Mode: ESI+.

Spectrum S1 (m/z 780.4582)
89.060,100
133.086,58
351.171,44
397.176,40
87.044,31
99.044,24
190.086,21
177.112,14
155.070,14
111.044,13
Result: Fragments with one fitting formula: 89.060 C4H9O2+, 87.044 C4H7O2+. Eluted at 196 s.

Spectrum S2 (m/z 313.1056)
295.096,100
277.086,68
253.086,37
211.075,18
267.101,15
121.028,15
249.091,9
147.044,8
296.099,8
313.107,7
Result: Likely formula C18H16O5 ([M+H]+, ion C18H17O5+). (p = 0.83). Eluted at 198 s.
Annotated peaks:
  313.107 C18H17O5+ (precursor)
  295.096 C18H15O4+ (H2O lost)
  277.086 C18H13O3+ (2 H2O lost)
  267.101 C17H15O3+ (CH2O2 lost)
  253.086 C16H13O3+ (C2H4O2 lost)
  249.091 C17H13O2+ (CH2O2 + H2O lost)
  211.075 C14H11O2+
  147.044 C9H7O2+
  121.028 C7H5O2+

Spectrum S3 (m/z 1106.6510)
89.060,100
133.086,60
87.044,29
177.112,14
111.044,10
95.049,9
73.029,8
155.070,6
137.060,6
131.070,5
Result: Likely formula C24H48O13 ([2M+NH4]+, ion C48H100NO26+). This ion alone may not settle the call. (p = 0.77). Eluted at 204 s.
Annotated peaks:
  177.112 C8H17O4+
  155.070 C8H11O3+
  137.060 C8H9O2+
  133.086 C6H13O3+
  131.070 C6H11O3+
  111.044 C6H7O2+
  95.049 C6H7O+
  89.060 C4H9O2+
  87.044 C4H7O2+
  73.029 C3H5O2+

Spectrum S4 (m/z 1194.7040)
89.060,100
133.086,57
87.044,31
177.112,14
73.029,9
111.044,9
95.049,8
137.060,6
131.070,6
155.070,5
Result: Likely formula C26H52O14 ([2M+NH4]+, ion C52H108NO28+). This ion alone may not settle the call. (p = 0.82). Eluted at 209 s.
Annotated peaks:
  177.112 C8H17O4+
  155.070 C8H11O3+
  137.060 C8H9O2+
  133.086 C6H13O3+
  131.070 C6H11O3+
  111.044 C6H7O2+
  95.049 C6H7O+
  89.060 C4H9O2+
  87.044 C4H7O2+
  73.029 C3H5O2+

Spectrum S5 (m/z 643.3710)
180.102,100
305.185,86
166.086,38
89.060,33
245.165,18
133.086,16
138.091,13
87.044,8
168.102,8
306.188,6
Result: Fragments with one fitting formula: 89.060 C4H9O2+, 87.044 C4H7O2+. Eluted at 209 s.

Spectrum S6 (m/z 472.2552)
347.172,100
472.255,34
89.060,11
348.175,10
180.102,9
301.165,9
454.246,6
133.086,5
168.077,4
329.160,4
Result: Fragments with one fitting formula: 89.060 C4H9O2+. Eluted at 213 s.

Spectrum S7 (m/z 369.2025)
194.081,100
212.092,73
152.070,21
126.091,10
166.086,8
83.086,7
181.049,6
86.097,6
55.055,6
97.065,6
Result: Formula candidates: C18H29N2O6+, score 0.17. Fragments with one fitting formula: 86.097 C5H12N+, 83.086 C6H11+, 55.055 C4H7+. Eluted at 213 s.

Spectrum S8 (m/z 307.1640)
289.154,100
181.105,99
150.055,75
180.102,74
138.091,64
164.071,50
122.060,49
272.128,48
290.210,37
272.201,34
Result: Best ion formula, uncertain: C16H23N2O4+. (p = 0.81). Eluted at 216 s.
Annotated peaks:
  289.154 C16H21N2O3+ (H2O lost)
  272.128 C16H18NO3+ (H2O + NH3 lost)
  180.102 C10H14NO2+
  164.071 C9H10NO2+
  150.055 C8H8NO2+
  138.091 C8H12NO+
  122.060 C7H8NO+

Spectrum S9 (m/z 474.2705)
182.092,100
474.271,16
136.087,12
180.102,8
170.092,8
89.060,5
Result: Not annotated. Eluted at 218 s.

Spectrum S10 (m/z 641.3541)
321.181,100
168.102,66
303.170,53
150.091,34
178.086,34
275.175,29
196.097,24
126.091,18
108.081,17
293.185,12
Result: Best ion formula, uncertain: C34H49N4O8+. This ion alone may not settle the call. (p = 0.71). Eluted at 223 s.
Annotated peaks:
  321.181 C17H25N2O4+
  303.170 C17H23N2O3+
  293.185 C16H25N2O3+
  275.175 C16H23N2O2+
  196.097 C10H14NO3+
  178.086 C10H12NO2+
  168.102 C9H14NO2+
  150.091 C9H12NO+
  126.091 C7H12NO+
  108.081 C7H10N+

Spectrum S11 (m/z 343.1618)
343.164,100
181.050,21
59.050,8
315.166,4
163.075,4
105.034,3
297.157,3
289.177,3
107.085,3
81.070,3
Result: Likely formula C17H24N2O4 ([M+Na]+, ion C17H24N2NaO4+). This ion alone may not settle the call. (p = 0.72). Eluted at 223 s.
Annotated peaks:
  343.164 C17H24N2NaO4+ (precursor)
  315.166 C16H24N2NaO3+ (CO lost)
  297.157 C16H22N2NaO2+ (CH2O2 lost)
  181.050 C9H9O4+
  163.075 C10H11O2+
  107.085 C8H11+
  105.034 C7H5O+
  81.070 C6H9+
  59.050 C3H7O+

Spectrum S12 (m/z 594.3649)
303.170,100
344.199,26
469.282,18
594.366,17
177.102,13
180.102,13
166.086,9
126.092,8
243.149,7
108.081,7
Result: Best ion formula, uncertain: C33H48N5O5+. (p = 0.61). Eluted at 224 s.
Chance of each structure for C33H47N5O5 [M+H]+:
  CC1CCCC(CNc2ccccc2C(=O)Nc2ccc(C(=N)NC(=O)OC(C)(C)C)cc2)N1CCC(=O)OC(C)(C)C (15%)
  other (85%)
Annotated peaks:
  594.366 C33H48N5O5+ (precursor)
  469.282 C26H37N4O4+
  303.170 C17H23N2O3+
  243.149 C15H19N2O+
  180.102 C10H14NO2+
  177.102 C10H13N2O+
  166.086 C9H12NO2+
  126.092 C7H12NO+
  108.081 C7H10N+

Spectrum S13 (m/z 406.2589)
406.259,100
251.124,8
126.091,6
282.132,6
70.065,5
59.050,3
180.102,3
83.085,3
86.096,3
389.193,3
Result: Fragments with one fitting formula: 86.096 C5H12N+, 83.085 C6H11+, 70.065 C4H8N+, 59.050 C3H7O+. Eluted at 228 s.

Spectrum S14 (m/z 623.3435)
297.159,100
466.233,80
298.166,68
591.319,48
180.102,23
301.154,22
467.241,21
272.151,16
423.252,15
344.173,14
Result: Precursor loses CH4O to 591.319. Eluted at 228 s.

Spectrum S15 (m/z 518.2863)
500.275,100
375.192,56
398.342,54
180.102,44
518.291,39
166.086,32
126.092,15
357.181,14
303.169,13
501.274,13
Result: Precursor loses H2O to 500.275. Fragments with one fitting formula: 126.092 C7H12NO+. Eluted at 229 s.

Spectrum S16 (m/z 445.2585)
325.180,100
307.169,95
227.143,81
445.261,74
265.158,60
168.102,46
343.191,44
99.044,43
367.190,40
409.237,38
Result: Best ion formula, uncertain: C26H37O6+. (p = 0.74). Eluted at 230 s.
Annotated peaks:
  445.261 C26H37O6+ (precursor)
  409.237 C26H33O4+ (2 H2O lost)
  367.190 C23H27O4+ (C3H10O2 lost)
  343.191 C21H27O4+
  325.180 C21H25O3+
  265.158 C19H21O+
  227.143 C16H19O+
  99.044 C5H7O2+

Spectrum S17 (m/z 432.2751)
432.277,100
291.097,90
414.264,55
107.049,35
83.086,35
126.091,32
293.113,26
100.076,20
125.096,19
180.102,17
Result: Best ion formula, uncertain: C25H38NO5+. (p = 0.76). Eluted at 232 s.
Annotated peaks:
  432.277 C25H38NO5+ (precursor)
  414.264 C25H36NO4+ (H2O lost)
  180.102 C10H14NO2+
  126.091 C7H12NO+
  125.096 C8H13O+
  107.049 C7H7O+
  100.076 C5H10NO+
  83.086 C6H11+

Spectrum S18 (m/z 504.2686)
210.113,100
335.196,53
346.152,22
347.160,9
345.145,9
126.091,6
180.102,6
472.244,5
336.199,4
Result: Formula candidates: C22H44NNaO8P+, score 0.09. Eluted at 232 s.

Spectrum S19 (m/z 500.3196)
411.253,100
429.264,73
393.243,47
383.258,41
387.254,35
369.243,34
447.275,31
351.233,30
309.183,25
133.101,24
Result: Likely formula C26H42O8 ([M+NH4]+, ion C26H46NO8+). (p = 0.80). Eluted at 233 s.
Annotated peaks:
  447.275 C26H39O6+ (2 H2O + NH3 lost)
  429.264 C26H37O5+ (H9NO3 lost)
  411.253 C26H35O4+ (H11NO4 lost)
  387.254 C24H35O4+
  383.258 C25H35O3+
  369.243 C24H33O3+
  351.233 C24H31O2+
  133.101 C10H13+

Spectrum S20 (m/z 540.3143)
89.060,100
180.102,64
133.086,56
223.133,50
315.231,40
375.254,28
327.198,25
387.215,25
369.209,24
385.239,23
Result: Fragments with one fitting formula: 89.060 C4H9O2+. Eluted at 236 s.

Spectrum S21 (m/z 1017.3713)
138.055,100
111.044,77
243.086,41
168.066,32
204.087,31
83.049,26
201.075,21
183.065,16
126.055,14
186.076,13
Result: Not annotated. Eluted at 237 s.

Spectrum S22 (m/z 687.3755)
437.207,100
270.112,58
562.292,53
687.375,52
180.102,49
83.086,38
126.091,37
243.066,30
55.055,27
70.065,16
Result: Fragments with one fitting formula: 83.086 C6H11+, 70.065 C4H8N+, 55.055 C4H7+. Eluted at 239 s.

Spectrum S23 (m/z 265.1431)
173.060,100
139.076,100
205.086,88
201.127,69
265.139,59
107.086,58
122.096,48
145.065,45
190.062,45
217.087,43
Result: Precursor loses CH2O2 + H2O to 201.127. Fragments with one fitting formula: 122.096 C8H12N+, 107.086 C8H11+. Eluted at 241 s.

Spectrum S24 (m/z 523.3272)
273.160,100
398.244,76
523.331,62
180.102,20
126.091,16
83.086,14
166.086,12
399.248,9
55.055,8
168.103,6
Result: Fragments with one fitting formula: 168.103 C9H14NO2+, 83.086 C6H11+, 55.055 C4H7+. Eluted at 241 s.

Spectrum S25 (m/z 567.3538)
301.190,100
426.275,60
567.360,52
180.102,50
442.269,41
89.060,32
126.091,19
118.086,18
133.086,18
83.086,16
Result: Fragments with one fitting formula: 118.086 C5H12NO2+, 89.060 C4H9O2+, 83.086 C6H11+. Eluted at 241 s.

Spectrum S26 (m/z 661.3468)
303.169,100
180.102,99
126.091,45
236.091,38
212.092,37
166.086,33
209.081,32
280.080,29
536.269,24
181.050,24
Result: Best ion formula, uncertain: C33H49N4O10+. (p = 0.70). Eluted at 241 s.
Annotated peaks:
  303.169 C17H23N2O3+
  236.091 C12H14NO4+
  212.092 C10H14NO4+
  181.050 C9H9O4+
  180.102 C10H14NO2+
  166.086 C9H12NO2+
  126.091 C7H12NO+

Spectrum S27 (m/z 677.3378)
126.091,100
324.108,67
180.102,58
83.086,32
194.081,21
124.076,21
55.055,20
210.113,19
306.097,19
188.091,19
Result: Fragments with one fitting formula: 124.076 C7H10NO+, 83.086 C6H11+, 55.055 C4H7+. Eluted at 243 s.

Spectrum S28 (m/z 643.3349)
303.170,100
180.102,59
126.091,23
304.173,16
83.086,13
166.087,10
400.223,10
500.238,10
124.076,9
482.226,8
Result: Likely formula C33H46N4O9 ([M+H]+, ion C33H47N4O9+). (p = 0.78). Eluted at 245 s.
Annotated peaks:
  500.238 C26H34N3O7+
  400.223 C22H30N3O4+
  303.170 C17H23N2O3+
  180.102 C10H14NO2+
  166.087 C9H12NO2+
  126.091 C7H12NO+
  124.076 C7H10NO+
  83.086 C6H11+

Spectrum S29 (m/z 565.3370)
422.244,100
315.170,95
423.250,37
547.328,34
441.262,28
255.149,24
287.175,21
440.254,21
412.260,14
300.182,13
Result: Formula candidates: C32H45N4O5+, score 0.13. Precursor loses H2O to 547.328. Eluted at 245 s.

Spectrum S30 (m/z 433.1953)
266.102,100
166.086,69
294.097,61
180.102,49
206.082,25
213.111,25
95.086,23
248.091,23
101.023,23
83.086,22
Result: Best ion formula, uncertain: C22H29N2O7+. A better scan would help confirm this. (p = 0.60). Eluted at 247 s.
Chance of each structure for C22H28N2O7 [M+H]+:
  CCOC(=O)c1c(C)[nH]c(C(=O)COC(=O)C(C)N2C(=O)C3CCCCC3C2=O)c1C (11%)
  CCOC(=O)c1[nH]c(C)c(C(=O)COC(=O)C(C)N2C(=O)C3CCCCC3C2=O)c1C (3%)
  other (86%)
Annotated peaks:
  294.097 C14H16NO6+
  266.102 C13H16NO5+
  248.091 C13H14NO4+
  213.111 C11H17O4+
  206.082 C11H12NO3+
  180.102 C10H14NO2+
  166.086 C9H12NO2+
  101.023 C4H5O3+
  95.086 C7H11+
  83.086 C6H11+

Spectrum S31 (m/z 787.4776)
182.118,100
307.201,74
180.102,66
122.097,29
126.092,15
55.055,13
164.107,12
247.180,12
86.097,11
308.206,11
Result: Fragments with one fitting formula: 126.092 C7H12NO+, 122.097 C8H12N+, 86.097 C5H12N+, 55.055 C4H7+. Eluted at 247 s.

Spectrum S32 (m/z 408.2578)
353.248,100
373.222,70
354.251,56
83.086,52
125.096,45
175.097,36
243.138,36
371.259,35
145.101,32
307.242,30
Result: Precursor loses H2O + NH3 to 373.222. Fragments with one fitting formula: 145.101 C11H13+, 83.086 C6H11+. Eluted at 250 s.

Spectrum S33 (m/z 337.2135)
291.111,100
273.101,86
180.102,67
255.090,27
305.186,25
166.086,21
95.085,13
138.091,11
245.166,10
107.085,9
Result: Fragments with one fitting formula: 107.085 C8H11+, 95.085 C7H11+. Eluted at 251 s.

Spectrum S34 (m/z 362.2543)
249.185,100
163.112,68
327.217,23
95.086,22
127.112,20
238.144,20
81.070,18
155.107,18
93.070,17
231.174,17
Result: Likely formula C18H32O6 ([M+NH4]+, ion C18H36NO6+). (p = 0.78). Eluted at 251 s.
Annotated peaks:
  327.217 C18H31O5+ (H2O + NH3 lost)
  249.185 C16H25O2+
  231.174 C16H23O+
  163.112 C11H15O+
  155.107 C9H15O2+
  127.112 C8H15O+
  95.086 C7H11+
  93.070 C7H9+
  81.070 C6H9+

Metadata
Organism: Homo sapiens
Instrument: Q Exactive
Preparation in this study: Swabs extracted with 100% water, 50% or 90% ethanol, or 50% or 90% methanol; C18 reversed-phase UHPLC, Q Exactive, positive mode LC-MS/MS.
Sample metadata: method: C18 RP-UHPLC Q Exactive positive; material: feces; dose: 20 mg feces
Title: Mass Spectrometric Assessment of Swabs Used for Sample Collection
Tags: Swab, metabolomics, GNPS, feces
Repository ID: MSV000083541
